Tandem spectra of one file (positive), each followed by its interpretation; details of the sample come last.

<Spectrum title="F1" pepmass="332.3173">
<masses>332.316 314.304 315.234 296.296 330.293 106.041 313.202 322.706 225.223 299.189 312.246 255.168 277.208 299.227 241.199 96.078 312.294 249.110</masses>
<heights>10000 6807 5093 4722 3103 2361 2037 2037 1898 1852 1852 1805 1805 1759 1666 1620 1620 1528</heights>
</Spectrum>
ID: Tentative composition C19H42NO3+. Retention 5.7 min.

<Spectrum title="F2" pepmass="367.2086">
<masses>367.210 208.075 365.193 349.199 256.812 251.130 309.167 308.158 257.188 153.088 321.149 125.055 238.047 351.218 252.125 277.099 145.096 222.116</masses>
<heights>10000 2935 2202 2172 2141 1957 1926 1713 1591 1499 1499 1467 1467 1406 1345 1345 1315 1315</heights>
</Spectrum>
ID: Tentative composition C18H32NaO6+. This spectrum alone may not be enough to confirm it. Retention 3.5 min.

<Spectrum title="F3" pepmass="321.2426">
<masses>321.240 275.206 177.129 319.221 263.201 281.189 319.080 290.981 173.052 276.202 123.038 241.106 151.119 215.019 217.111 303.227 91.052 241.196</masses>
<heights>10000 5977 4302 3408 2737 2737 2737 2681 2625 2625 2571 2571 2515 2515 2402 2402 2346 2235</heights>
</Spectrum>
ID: Tentative composition C20H33O3+. Some main peaks are unassigned, so the spectrum may be mixed. Retention 7.0 min.

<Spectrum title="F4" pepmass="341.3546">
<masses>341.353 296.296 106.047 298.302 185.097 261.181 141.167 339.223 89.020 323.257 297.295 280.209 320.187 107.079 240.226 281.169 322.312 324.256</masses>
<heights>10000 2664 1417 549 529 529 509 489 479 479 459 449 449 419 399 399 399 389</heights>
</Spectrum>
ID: Tentative composition C21H45N2O+. This spectrum alone may not be enough to confirm it. Retention 6.0 min.

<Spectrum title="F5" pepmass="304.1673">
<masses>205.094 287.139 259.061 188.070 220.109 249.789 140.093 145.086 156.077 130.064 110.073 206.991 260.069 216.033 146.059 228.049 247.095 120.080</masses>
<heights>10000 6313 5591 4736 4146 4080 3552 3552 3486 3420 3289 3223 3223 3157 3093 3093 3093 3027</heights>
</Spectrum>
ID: Tentative composition C16H22N3O3+. Some main peaks are unassigned, so the spectrum may be mixed. Retention 2.3 min.

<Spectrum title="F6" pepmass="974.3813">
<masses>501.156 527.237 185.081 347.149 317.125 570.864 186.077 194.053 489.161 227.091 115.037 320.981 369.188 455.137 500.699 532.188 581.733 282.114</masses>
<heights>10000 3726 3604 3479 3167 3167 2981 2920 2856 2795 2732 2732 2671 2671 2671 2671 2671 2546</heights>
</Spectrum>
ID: Tentative composition C40H64NO26+. This ion alone may not settle the call. Retention 2.3 min.
Peak assignments: 347.149: C19H23O6+; 317.125: C14H21O8+; 282.114: C17H16NO3+; 227.091: C11H15O5+; 186.077: C8H12NO4+; 185.081: C9H13O4+

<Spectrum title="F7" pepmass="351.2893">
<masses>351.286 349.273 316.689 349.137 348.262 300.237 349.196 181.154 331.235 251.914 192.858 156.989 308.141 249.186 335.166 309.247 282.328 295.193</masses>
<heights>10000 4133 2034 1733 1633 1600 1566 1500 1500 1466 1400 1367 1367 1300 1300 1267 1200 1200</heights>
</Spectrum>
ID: Tentative composition C22H39O3+. Retention 7.8 min.

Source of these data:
Organism: Homo sapiens
MS platform: maXis
Material: skin swab
Clinical group: healthy
Method: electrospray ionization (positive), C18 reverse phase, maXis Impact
Extract: ethanol-water (1:1)
Dataset: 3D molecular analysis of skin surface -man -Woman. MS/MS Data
